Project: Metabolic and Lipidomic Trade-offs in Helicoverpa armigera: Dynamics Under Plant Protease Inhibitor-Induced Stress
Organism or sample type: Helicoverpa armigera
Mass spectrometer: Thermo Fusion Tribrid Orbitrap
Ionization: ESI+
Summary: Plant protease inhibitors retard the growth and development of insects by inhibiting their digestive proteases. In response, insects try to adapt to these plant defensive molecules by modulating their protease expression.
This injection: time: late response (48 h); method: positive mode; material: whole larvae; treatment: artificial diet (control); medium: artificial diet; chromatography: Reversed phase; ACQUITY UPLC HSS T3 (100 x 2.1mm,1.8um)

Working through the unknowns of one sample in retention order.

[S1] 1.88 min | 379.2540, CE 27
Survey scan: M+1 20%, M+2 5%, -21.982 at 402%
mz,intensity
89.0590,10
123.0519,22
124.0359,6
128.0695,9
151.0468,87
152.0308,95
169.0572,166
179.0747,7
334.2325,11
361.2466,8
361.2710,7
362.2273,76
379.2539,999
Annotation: [M+Na]+ of C19H36N2O4; a weak lead is Gln-C14:0, CCCCCCCCCCCCCC(=O)NC(CCC(N)=O)C(=O)O or something close to it.
Ranked candidates for C19H36N2O4 [M+Na]+: Gln-C14:0, CCCCCCCCCCCCCC(=O)NC(CCC(N)=O)C(=O)O: 0.18; something else: 0.82
Assigned peaks: 123.0519 C4H8N2NaO+; 128.0695 C6H10NO2+; 151.0468 C5H8N2NaO2+; 152.0308 C5H7NNaO3+; 169.0572 C5H10N2NaO3+; 334.2325 C18H33NNaO3+ (loss of CH3NO); 362.2273 C19H33NNaO4+ (loss of NH3); 379.2539 C19H36N2NaO4+ (precursor)

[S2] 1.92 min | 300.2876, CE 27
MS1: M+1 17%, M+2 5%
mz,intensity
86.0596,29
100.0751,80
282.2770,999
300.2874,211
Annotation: A weak lead: SPB 18:1;O2, C18H37NO2, [M+H]+.
Assigned peaks: 100.0751 C5H10NO+; 282.2770 C18H36NO+ (loss of H2O); 300.2874 C18H38NO2+ (precursor)

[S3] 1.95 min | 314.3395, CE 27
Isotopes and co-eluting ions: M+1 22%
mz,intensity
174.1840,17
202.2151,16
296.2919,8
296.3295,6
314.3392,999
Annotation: Tentative composition C20H44NO+.
Assigned peaks: 174.1840 C10H24NO+; 202.2151 C12H28NO+; 296.3295 C20H42N+ (loss of H2O); 314.3392 C20H44NO+ (precursor)

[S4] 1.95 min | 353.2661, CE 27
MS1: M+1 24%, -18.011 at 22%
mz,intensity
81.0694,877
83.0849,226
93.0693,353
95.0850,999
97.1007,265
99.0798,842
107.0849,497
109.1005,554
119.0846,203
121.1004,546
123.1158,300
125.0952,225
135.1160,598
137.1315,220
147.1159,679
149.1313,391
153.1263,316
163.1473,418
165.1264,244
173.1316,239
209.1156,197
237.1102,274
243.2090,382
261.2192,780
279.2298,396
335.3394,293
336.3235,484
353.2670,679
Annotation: Formula candidates: C19H38NaO4+ (87% of fragment height). By mass alone: 165.1264 C11H17O+, 163.1473 C12H19+, 149.1313 C11H17+, 147.1159 C11H15+, 137.1315 C10H17+, 135.1160 C10H15+, 123.1158 C9H15+, 121.1004 C9H13+, 119.0846 C9H11+, 109.1005 C8H13+, 107.0849 C8H11+, 99.0798 C6H11O+, 97.1007 C7H13+, 95.0850 C7H11+, 93.0693 C7H9+, 83.0849 C6H11+, 81.0694 C6H9+.

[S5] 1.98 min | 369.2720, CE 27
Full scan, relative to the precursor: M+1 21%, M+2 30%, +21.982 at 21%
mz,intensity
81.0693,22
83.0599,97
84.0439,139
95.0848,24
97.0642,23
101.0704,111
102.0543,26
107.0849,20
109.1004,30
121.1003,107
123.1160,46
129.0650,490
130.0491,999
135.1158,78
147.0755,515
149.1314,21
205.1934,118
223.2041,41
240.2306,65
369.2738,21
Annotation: By mass alone: 147.0755 C5H11N2O3+, 135.1158 C10H15+, 130.0491 C5H8NO3+, 129.0650 C5H9N2O2+, 121.1003 C9H13+, 101.0704 C4H9N2O+, 84.0439 C4H6NO+, 83.0599 C4H7N2+.

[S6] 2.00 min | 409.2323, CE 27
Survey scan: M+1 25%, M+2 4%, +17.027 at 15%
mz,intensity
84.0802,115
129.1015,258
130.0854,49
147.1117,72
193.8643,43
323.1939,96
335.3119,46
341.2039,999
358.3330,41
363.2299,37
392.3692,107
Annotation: Formula candidates: C21H33N2O6+ (70% of fragment height). Top candidate: [M+H]+ of C21H32N2O6. Under C21H33N2O6+: assigned ions: 341.2039 C17H29N2O5+, 323.1939 C17H27N2O4+, 147.1117 C6H15N2O2+, 130.0854 C6H12NO2+, 129.1015 C6H13N2O+, 84.0802 C5H10N+.

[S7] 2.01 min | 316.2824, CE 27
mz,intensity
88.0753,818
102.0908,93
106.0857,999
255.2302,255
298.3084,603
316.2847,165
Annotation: Likely formula C18H37NO3 ([M+H]+, ion C18H38NO3+). The spectrum may be mixed.
Ranked candidates for C18H37NO3 [M+H]+: N,N-bis(2-hydroxyethyl)tetradecanamide, CCCCCCCCCCCCCC(=O)N(CCO)CCO: 0.50; something else: 0.50
Assigned peaks: 88.0753 C4H10NO+; 102.0908 C5H12NO+; 106.0857 C4H12NO2+; 255.2302 C16H31O2+ (loss of C2H7NO); 316.2847 C18H38NO3+ (precursor)

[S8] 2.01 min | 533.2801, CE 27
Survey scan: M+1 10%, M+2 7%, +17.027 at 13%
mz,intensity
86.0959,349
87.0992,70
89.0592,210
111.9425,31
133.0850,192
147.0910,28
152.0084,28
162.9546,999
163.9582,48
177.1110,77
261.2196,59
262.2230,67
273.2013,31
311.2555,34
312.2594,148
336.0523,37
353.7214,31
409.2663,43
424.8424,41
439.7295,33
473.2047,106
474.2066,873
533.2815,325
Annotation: By mass alone: 133.0850 C6H13O3+, 89.0592 C4H9O2+, 86.0959 C5H12N+. Possible markers: 133.0850 (polyethylene glycol unit), 89.0592 (polyethylene glycol unit), 86.0959 (leucine or isoleucine immonium).
